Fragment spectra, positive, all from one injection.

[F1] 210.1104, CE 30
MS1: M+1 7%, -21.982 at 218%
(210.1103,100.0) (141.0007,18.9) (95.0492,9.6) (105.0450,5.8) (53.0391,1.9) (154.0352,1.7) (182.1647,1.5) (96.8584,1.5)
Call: Ion formula C9H17NNaO3+; adduct and structure open. This ion alone may not settle the call. Elutes at 0.6 min.

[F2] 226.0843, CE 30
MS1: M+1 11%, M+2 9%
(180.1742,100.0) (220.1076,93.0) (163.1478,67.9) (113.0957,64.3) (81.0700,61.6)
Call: Ion formula C9H17KNO3+; adduct and structure open. This ion alone may not settle the call. Elutes at 0.6 min.

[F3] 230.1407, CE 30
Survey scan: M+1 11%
(230.1405,100.0)[precursor] (124.0871,4.5)[C6H10N3+] (170.1180,2.2) (82.0652,1.7)[C5H8N+] (98.9175,1.0)
Call: Ion formula C12H16N5+; adduct and structure open. Class: Diazines. A better scan would help confirm this. Elutes at 0.6 min.

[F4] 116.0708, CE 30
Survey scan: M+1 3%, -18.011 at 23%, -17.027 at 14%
(70.0653,100.0)[C4H8N+ loss of CH2O2] (116.0708,22.9)[precursor] (74.0965,6.1)
Call: Likely Proline, O=C(O)C1CCCN1 or a close isomer (C5H9NO2, [M+H]+). Class: Carboxylic acids and derivatives. Elutes at 0.6 min.
Structure candidates for C5H9NO2 [M+H]+, most likely first: Proline, O=C(O)C1CCCN1, p=0.43 | 2-(prop-1-enylamino)acetic acid, CC=CNCC(=O)O, p=0.03 | other, p=0.54

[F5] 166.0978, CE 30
(124.0872,100.0)[C6H10N3+ loss of C2H2O] (166.0981,43.3)[precursor] (120.0808,10.5) (125.0712,8.6)[C6H9N2O+ loss of C2H3N]
Call: Ion C8H12N3O+, likely [M+H]+ of C8H11N3O; structure open. Elutes at 0.6 min.

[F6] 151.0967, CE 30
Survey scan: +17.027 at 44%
(89.0599,100.0)[C4H9O2+ loss of C2H6O2] (123.0805,38.2) (105.0701,8.7) (95.0858,7.6)
Call: [M+H]+ of C6H14O4; best candidate, uncertain: Triethylene glycol, OCCOCCOCCO. Class: Organooxygen compounds. Elutes at 0.6 min.
Structure candidates for C6H14O4 [M+H]+, most likely first: Triethylene glycol, OCCOCCOCCO, p=0.67 | other, p=0.33

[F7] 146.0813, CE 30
(55.0546,100.0)[C4H7+ loss of C2H5NO3] (61.0109,83.5) (82.0651,77.4)[C5H8N+ loss of CH2O2 + H2O] (87.0262,67.9) (101.0421,66.9) (98.0602,62.3)[C5H8NO+ loss of CH4O2] (65.0060,20.2) (121.9662,16.8) (81.0335,15.2)[C5H5O+ loss of CH7NO2] (146.0811,14.5)[precursor] (129.0366,14.4) (67.0545,11.7)[C5H7+ loss of CH5NO3] (56.0499,11.0)[C3H6N+ loss of C3H6O3] (75.0263,8.7)
Call: Tentatively N-Isobutyrylglycine, CC(C)C(=O)NCC(=O)O or a related isomer (C6H11NO3, [M+H]+). The spectrum may be mixed. Elutes at 0.6 min.
Structure candidates for C6H11NO3 [M+H]+, most likely first: N-Isobutyrylglycine, CC(C)C(=O)NCC(=O)O, p=0.21 | O=C(O)C1CCC(O)CN1, p=0.04 | other, p=0.75

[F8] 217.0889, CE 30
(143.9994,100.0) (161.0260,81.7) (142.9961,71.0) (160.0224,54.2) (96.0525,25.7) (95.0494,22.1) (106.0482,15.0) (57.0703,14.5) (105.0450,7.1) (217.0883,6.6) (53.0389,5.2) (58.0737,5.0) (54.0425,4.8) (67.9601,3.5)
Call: Reads as magnesium adduct ion (MgC4H16N3O4Na+). Elutes at 0.6 min.

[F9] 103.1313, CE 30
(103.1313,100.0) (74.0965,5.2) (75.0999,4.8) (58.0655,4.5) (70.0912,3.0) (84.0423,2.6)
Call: Ion formula C6H16N+; adduct and structure open. The selected precursor is its M+1 isotope peak. Elutes at 0.6 min.

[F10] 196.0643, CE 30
(196.0646,100.0)[precursor] (84.0446,22.9)[C4H6NO+] (95.0857,20.1) (81.0699,16.4)[C6H9+]
Call: [M+H]+ of C6H13NO4S, probably MES, O=S(=O)(O)CCN1CCOCC1. A better scan would help confirm this. The spectrum may be mixed. Elutes at 0.7 min.
Structure candidates for C6H13NO4S [M+H]+, most likely first: MES, O=S(=O)(O)CCN1CCOCC1, p=0.88 | other, p=0.12

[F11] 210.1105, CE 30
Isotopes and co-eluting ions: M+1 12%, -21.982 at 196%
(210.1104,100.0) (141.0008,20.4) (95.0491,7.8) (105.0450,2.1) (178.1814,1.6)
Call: Ion formula probably C9H17NNaO3+. This ion alone may not settle the call. Elutes at 0.7 min.

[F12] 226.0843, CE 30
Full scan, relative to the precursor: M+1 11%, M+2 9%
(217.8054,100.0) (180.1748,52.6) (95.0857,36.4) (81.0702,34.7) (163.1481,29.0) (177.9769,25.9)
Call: Ion formula C9H17KNO3+; adduct and structure open. This ion alone may not settle the call. Elutes at 0.7 min.

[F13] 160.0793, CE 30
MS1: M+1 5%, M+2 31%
(95.0493,100.0)[C6H7O+ loss of CH7NS] (142.9961,66.4) (96.0810,53.3)[C6H10N+ loss of CH4OS] (105.0449,45.8) (160.0788,41.0)[precursor] (53.0391,27.7)[C4H5+] (69.0701,21.4)[C5H9+ loss of C2H5NOS] (67.0544,14.3)[C5H7+ loss of C2H7NOS] (65.0058,13.0)[CH5OS+ loss of C6H9N] (115.0580,12.3)[C6H11S+ loss of CH3NO] (77.0386,10.7)[C6H5+ loss of CH9NOS] (79.0545,9.6)[C6H7+ loss of CH7NOS] (61.0110,4.5)[C2H5S+ loss of C5H9NO] (125.0595,3.9)
Call: Tentatively 6-methylsulfinylhexanenitrile, C[S+]([O-])CCCCCC#N or a related isomer (C7H13NOS, [M+H]+). Elutes at 0.7 min.
Structure candidates for C7H13NOS [M+H]+, most likely first: 6-methylsulfinylhexanenitrile, C[S+]([O-])CCCCCC#N, p=0.37 | 6-(methylthio)hexanenitrile oxide, CSCCCCCC#[N+][O-], p=0.07 | other, p=0.56

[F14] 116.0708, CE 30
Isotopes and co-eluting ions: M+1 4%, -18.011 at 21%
(70.0654,100.0)[C4H8N+ loss of CH2O2] (116.0704,20.4)[precursor] (74.0965,4.6)
Call: Likely Proline, O=C(O)C1CCCN1 or a close isomer (C5H9NO2, [M+H]+). Class: Carboxylic acids and derivatives. Elutes at 0.7 min.
Structure candidates for C5H9NO2 [M+H]+, most likely first: Proline, O=C(O)C1CCCN1, p=0.43 | 2-(prop-1-enylamino)acetic acid, CC=CNCC(=O)O, p=0.03 | other, p=0.54

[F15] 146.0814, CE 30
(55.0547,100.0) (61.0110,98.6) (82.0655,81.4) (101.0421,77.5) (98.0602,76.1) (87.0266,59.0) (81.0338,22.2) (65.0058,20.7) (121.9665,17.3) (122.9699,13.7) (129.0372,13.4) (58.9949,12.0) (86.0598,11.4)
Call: Tentatively N-Isobutyrylglycine, CC(C)C(=O)NCC(=O)O or a related isomer (C6H11NO3, [M+H]+). The spectrum may be mixed. Elutes at 0.7 min.

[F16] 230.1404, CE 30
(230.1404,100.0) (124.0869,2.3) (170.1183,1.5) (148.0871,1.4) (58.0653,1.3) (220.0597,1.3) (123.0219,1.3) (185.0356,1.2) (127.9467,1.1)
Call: Ion formula probably C12H16N5+. A better scan would help confirm this. Elutes at 0.7 min.

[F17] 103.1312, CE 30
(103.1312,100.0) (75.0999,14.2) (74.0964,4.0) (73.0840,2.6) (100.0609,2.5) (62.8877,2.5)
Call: Ion formula C6H16N+; adduct and structure open. The selected precursor is its M+1 isotope peak. Elutes at 0.7 min.

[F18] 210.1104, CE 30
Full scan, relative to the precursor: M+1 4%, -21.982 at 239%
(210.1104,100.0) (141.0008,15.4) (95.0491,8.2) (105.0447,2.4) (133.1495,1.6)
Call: Ion formula C9H17NNaO3+; adduct and structure open. This ion alone may not settle the call. Elutes at 0.7 min.

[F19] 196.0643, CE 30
(196.0645,100.0)[precursor] (95.0857,20.7) (84.0445,20.6)[C4H6NO+] (81.0697,15.8)[C6H9+]
Call: Ion formula probably C6H14NO4S+. A better scan would help confirm this. The spectrum may be mixed. Elutes at 0.7 min.

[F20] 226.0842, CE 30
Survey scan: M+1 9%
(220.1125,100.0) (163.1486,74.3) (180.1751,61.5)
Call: Ion formula C9H17KNO3+; adduct and structure open. This ion alone may not settle the call. Elutes at 0.7 min.

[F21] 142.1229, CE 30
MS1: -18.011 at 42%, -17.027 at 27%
(70.0654,100.0)[C4H8N+ loss of C4H8O] (142.1224,35.2)[precursor] (50.0069,24.9)
Call: Ion formula C8H16NO+; adduct and structure open. A better scan would help confirm this. Elutes at 0.7 min.

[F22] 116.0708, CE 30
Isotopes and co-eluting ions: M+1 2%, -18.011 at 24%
(70.0653,100.0)[C4H8N+ loss of CH2O2] (116.0707,19.3)[precursor] (74.0965,6.5) (87.8689,3.4) (71.0748,2.9)
Call: Ion C5H10NO2+, likely [M+H]+ of C5H9NO2; structure open. Class: Carboxylic acids and derivatives. Elutes at 0.7 min.
Structure candidates for C5H9NO2 [M+H]+, most likely first: Proline, O=C(O)C1CCCN1, p=0.36 | 2-amino-3-methylbut-3-enoic acid, C=C(C)C(N)C(=O)O, p=0.03 | other, p=0.61

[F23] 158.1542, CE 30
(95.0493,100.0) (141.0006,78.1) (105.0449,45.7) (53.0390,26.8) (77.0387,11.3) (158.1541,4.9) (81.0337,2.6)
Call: Ion formula probably C9H20NO+. The call may need more than this one scan. Much of the strong signal is not assigned to this ion. The spectrum may be mixed. Elutes at 0.7 min.

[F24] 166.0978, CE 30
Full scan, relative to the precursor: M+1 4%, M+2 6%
(124.0871,100.0)[C6H10N3+ loss of C2H2O] (166.0981,42.7)[precursor] (120.0808,11.5) (125.0709,7.0)[C6H9N2O+ loss of C2H3N]
Call: Ion C8H12N3O+, likely [M+H]+ of C8H11N3O; structure open. Elutes at 0.7 min.

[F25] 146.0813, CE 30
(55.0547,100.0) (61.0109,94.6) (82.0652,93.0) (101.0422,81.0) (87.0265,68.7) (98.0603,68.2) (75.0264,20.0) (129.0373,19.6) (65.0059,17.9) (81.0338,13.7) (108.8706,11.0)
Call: Tentatively N-Isobutyrylglycine, CC(C)C(=O)NCC(=O)O or a related isomer (C6H11NO3, [M+H]+). The spectrum may be mixed. Elutes at 0.7 min.

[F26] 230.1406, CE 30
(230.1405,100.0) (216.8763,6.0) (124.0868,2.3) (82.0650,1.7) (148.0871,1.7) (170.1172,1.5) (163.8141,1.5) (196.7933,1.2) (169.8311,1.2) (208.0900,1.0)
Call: Ion formula C12H16N5+; adduct and structure open. A better scan would help confirm this. Elutes at 0.7 min.

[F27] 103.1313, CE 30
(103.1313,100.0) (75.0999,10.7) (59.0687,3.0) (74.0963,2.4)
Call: Ion formula C6H16N+; adduct and structure open. The selected precursor is its M+1 isotope peak. Elutes at 0.7 min.

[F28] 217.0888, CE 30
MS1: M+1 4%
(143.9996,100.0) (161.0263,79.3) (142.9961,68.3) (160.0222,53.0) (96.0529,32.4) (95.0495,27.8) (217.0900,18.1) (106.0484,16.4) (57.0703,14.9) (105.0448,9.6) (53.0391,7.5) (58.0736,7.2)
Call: Reads as magnesium adduct ion (MgC4H16N3O4Na+). Elutes at 0.8 min.

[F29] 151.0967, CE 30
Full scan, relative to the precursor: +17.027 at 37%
(89.0599,100.0)[C4H9O2+ loss of C2H6O2] (123.0808,35.8) (105.0699,9.0) (151.0986,6.4) (95.0862,5.4)
Call: [M+H]+ of C6H14O4; best candidate, uncertain: Triethylene glycol, OCCOCCOCCO. Class: Organooxygen compounds. Elutes at 0.8 min.
Structure candidates for C6H14O4 [M+H]+, most likely first: Triethylene glycol, OCCOCCOCCO, p=0.67 | other, p=0.33

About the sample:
Sample origin: Arabidopsis thaliana
MS platform: Thermo Q Exactive HF hybrid Orbitrap
This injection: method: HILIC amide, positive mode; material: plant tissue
Study: Arabidopsis Nit1 knockout metabolomics
